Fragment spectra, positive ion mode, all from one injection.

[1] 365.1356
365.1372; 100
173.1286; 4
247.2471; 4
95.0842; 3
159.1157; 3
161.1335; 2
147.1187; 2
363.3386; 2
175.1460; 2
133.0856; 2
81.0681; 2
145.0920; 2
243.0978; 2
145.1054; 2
The ion is C20H22NaO5+. Another ion of the same compound would help confirm this. Observed at 477 s.

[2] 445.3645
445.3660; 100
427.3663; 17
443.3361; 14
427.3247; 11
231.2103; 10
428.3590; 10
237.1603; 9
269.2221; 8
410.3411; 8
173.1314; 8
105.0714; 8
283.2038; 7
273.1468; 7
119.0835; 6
Ion formula probably C29H49O3+. This scan alone may not settle the call. Observed at 479 s.

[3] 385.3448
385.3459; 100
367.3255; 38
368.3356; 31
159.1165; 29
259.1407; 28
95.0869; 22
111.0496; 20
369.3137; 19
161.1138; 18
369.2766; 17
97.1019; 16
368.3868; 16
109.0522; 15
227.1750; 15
Ion formula probably C27H45O+. This scan alone may not settle the call. Much of the strong signal is not assigned to this ion. Observed at 479 s.

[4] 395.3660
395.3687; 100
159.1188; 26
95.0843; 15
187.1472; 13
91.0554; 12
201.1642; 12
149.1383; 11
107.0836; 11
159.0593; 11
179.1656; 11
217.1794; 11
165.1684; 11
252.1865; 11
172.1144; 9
Ion formula probably C29H47+. The call may need more than this one scan. Observed at 487 s.

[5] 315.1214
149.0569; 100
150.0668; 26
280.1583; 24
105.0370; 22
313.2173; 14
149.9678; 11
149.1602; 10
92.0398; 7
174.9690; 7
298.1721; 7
The ion is C18H19O5+. This scan alone may not settle the call. Much of the strong signal is not assigned to this ion. Observed at 495 s.

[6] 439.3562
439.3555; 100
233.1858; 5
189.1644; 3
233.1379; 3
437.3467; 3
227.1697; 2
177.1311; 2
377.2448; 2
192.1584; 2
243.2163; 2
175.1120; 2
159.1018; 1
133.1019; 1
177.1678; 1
Ion formula probably C30H47O2+. This scan alone may not settle the call. Observed at 498 s.

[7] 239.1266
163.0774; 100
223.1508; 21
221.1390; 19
The ion is C13H19O4+. This scan alone may not settle the call. Much of the strong signal is not assigned to this ion. Observed at 515 s.

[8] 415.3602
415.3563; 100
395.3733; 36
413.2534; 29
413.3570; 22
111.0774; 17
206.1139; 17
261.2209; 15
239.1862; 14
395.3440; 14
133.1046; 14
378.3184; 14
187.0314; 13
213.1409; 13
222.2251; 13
Ion formula probably C28H47O2+. This scan alone may not settle the call. Much of the strong signal is not assigned to this ion. Observed at 518 s.

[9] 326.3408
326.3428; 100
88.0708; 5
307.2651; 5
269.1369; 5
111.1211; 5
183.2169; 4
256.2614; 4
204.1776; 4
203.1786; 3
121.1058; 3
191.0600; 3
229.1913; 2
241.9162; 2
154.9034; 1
The ion is C21H44NO+. This scan alone may not settle the call. Observed at 519 s.

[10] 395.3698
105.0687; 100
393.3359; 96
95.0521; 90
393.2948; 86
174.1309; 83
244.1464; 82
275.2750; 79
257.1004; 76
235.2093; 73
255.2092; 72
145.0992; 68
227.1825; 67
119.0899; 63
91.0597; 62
Ion formula probably C29H47+. This scan alone may not settle the call. Observed at 519 s.

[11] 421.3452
421.3461; 100 (C30H45O+ (precursor))
217.1581; 59 (C15H21O+)
173.1310; 11 (C13H17+)
218.1618; 9
180.9880; 5
175.1453; 5
231.1744; 4 (C16H23O+)
199.1361; 3
191.1794; 3 (C14H23+)
241.1918; 3
95.0848; 3 (C7H11+)
311.2456; 3
171.1171; 2 (C13H15+)
403.3380; 2 (C30H43+ (H2O lost))
Ion formula probably C30H45O+. Observed at 522 s.

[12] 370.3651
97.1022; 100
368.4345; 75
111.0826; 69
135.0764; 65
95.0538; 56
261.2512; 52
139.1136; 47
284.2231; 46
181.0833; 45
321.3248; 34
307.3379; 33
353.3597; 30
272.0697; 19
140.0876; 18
Low-mass fragments fit 139.1136 C9H15O+, 97.1022 C7H13+. No formula scored well. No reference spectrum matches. Observed at 522 s.

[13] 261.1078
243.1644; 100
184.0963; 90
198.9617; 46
Ion formula probably C13H18NaO4+. Another ion of the same compound would help confirm this. Observed at 523 s.

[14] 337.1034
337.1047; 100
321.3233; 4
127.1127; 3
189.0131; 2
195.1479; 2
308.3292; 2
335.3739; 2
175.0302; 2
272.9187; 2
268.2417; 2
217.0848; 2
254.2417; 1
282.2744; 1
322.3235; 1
Ion formula probably C18H18NaO5+. Another ion of the same compound would help confirm this. Observed at 525 s.

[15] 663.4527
663.4539; 100 (C42H64O4P+ (precursor))
495.2637; 70 (C30H40O4P+)
439.1988; 40 (C26H32O4P+)
607.3896; 38 (C38H56O4P+ (C4H8 lost))
551.3160; 36
383.1397; 32 (C22H24O4P+)
552.3369; 31
327.0764; 21 (C18H16O4P+)
440.2083; 19
496.2626; 16
608.3752; 12
383.0963; 12
384.1434; 10
251.0474; 10
[M+H]+ of C42H63O4P; a weak lead is Tris(2,4-di-tert-butylphenyl)phosphate, CC(C)(C)c1ccc(OP(=O)(Oc2ccc(C(C)(C)C)cc2C(C)(C)C)Oc2ccc(C(C)(C)C)cc2C(C)(C)C)c(C(C)(C)C)c1 or something close to it. This scan alone may not settle the call. Observed at 532 s.
Ranked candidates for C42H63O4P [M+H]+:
  Tris(2,4-di-tert-butylphenyl)phosphate, CC(C)(C)c1ccc(OP(=O)(Oc2ccc(C(C)(C)C)cc2C(C)(C)C)Oc2ccc(C(C)(C)C)cc2C(C)(C)C)c(C(C)(C)C)c1, p=40%
  tris(2,6-ditert-butylphenyl) phosphate, CC(C)(C)c1cccc(C(C)(C)C)c1OP(=O)(Oc1c(C(C)(C)C)cccc1C(C)(C)C)Oc1c(C(C)(C)C)cccc1C(C)(C)C, p=5%
  tris(3,4-ditert-butylphenyl) phosphate, CC(C)(C)c1ccc(OP(=O)(Oc2ccc(C(C)(C)C)c(C(C)(C)C)c2)Oc2ccc(C(C)(C)C)c(C(C)(C)C)c2)cc1C(C)(C)C, p=4%
  tris(3,5-ditert-butylphenyl) phosphate, CC(C)(C)c1cc(OP(=O)(Oc2cc(C(C)(C)C)cc(C(C)(C)C)c2)Oc2cc(C(C)(C)C)cc(C(C)(C)C)c2)cc(C(C)(C)C)c1, p=4%
  other, p=47%

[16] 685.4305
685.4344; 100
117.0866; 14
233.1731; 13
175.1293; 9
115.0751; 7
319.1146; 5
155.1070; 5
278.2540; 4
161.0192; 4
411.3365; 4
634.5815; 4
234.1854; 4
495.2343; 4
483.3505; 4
Ion formula probably C42H63NaO4P+. Another ion of the same compound would help confirm this. Observed at 536 s.

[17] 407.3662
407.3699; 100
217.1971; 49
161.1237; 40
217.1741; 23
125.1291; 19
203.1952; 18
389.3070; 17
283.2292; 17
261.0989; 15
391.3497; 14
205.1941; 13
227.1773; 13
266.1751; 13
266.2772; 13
Ion formula probably C30H47+. This scan alone may not settle the call. Much of the strong signal is not assigned to this ion. Observed at 539 s.

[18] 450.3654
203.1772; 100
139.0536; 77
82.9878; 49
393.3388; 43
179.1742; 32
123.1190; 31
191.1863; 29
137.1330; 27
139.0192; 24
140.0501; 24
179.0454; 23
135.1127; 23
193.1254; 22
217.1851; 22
Low-mass fragments fit 137.1330 C10H17+. No formula scored well. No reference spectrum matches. Observed at 539 s.

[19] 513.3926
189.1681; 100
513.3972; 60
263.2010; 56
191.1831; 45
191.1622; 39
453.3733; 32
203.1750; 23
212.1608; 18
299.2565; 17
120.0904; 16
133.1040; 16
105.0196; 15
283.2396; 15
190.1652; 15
Ion formula probably C33H53O4+. Much of the strong signal is not assigned to this ion. Observed at 540 s.

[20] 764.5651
283.2700; 100
761.5714; 89
557.3931; 84
482.3252; 80
283.2380; 75
189.1207; 72
127.0750; 71 (C7H11O2+)
762.5334; 68
117.0818; 66
307.1912; 66
163.1483; 65 (C12H19+)
193.1219; 63
233.1488; 61 (C13H22NaO2+)
337.0706; 61
Ion formula probably C42H79NNaO9+. Class: Sphingolipids. Another ion of the same compound would help confirm this. Observed at 542 s.

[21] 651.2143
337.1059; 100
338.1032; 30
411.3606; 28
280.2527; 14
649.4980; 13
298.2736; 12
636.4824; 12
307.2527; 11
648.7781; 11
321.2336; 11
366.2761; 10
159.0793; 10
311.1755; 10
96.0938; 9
The ion is C36H36NaO10+. This scan alone may not settle the call. Observed at 543 s.

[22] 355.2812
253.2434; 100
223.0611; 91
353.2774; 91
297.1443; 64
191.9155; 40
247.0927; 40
Ion formula probably C21H39O4+. This scan alone may not settle the call. Observed at 544 s.

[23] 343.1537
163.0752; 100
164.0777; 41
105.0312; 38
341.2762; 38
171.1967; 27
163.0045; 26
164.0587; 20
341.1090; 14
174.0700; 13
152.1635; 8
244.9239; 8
Likely Di(propylene glycol) dibenzoate, CC(COCC(C)OC(=O)c1ccccc1)OC(=O)c1ccccc1 (C20H22O5, [M+H]+). Much of the strong signal is not assigned to this ion. Observed at 546 s.

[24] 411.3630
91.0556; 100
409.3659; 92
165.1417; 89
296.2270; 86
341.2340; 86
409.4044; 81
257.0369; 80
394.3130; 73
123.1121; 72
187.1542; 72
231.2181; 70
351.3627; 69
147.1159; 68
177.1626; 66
Ion formula probably C29H47O+. This scan alone may not settle the call. Observed at 550 s.

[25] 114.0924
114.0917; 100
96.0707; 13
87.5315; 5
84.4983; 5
Ion formula probably C6H12NO+. This scan alone may not settle the call. Observed at 552 s.

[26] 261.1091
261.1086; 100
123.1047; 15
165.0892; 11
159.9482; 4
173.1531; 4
The ion is C13H18NaO4+. Another ion of the same compound would help confirm this. Observed at 553 s.

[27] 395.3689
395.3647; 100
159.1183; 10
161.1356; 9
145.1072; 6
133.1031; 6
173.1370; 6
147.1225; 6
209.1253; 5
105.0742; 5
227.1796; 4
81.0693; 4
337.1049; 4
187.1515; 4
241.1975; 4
Ion formula probably C29H47+. This scan alone may not settle the call. Observed at 555 s.

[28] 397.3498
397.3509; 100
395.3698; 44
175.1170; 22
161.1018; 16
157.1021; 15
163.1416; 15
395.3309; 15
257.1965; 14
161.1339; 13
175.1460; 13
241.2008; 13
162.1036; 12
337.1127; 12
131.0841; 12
Ion formula probably C28H45O+. This scan alone may not settle the call. Observed at 563 s.

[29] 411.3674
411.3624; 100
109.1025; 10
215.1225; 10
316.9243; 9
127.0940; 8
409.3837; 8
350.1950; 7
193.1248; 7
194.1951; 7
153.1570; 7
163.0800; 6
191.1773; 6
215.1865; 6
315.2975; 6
Low-mass fragments fit 109.1025 C8H13+. No formula scored well. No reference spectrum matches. Observed at 577 s.

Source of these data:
Sample origin: Homo sapiens
Instrument: maXis
Preparation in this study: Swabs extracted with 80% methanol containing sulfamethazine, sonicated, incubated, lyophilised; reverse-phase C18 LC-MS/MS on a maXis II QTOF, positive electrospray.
Sample: clinical group: deceased; method: reverse phase C18, positive ESI, maXis II; material: skin swab; extract: 80% methanol; treatment: decomposition of donor body outdoors
Project: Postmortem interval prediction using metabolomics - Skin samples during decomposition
